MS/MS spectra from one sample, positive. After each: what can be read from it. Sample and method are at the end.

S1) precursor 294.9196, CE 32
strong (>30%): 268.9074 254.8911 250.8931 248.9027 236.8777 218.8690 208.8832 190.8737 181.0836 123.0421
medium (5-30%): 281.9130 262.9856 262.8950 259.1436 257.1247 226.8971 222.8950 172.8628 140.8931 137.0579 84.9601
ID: Reads as inorganic or metal-containing ion. Elutes at 511 s.

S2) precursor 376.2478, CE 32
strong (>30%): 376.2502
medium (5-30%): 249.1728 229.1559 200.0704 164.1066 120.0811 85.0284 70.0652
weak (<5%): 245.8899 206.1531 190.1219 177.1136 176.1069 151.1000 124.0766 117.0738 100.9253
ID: Best ion formula, uncertain: C22H34NO4+. Elutes at 511 s.
Peaks:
- 70.0652: C4H8N+
- 85.0284: C4H5O2+
- 120.0811: C8H10N+
- 124.0766: C7H10NO+
- 151.1000: C9H13NO+•
- 164.1066: C10H14NO+
- 176.1069: C11H14NO+
- 190.1219: C12H16NO+
- 200.0704: C12H10NO2+
- 206.1531: C13H20NO+
- 249.1728: C15H23NO2+•
- 376.2502: precursor

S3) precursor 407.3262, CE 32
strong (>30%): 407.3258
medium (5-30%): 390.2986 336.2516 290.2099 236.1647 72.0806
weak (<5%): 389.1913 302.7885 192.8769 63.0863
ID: Best ion formula, uncertain: C24H43N2O3+. This scan alone may not settle the call. The spectrum may be mixed. Elutes at 512 s.

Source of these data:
Species: Homo sapiens
MS platform: Thermo Q Exactive HF-X Orbitrap
Birth outcome: Not-live birth
Clinical group: normal semen quality
Material: seminal plasma
Sample: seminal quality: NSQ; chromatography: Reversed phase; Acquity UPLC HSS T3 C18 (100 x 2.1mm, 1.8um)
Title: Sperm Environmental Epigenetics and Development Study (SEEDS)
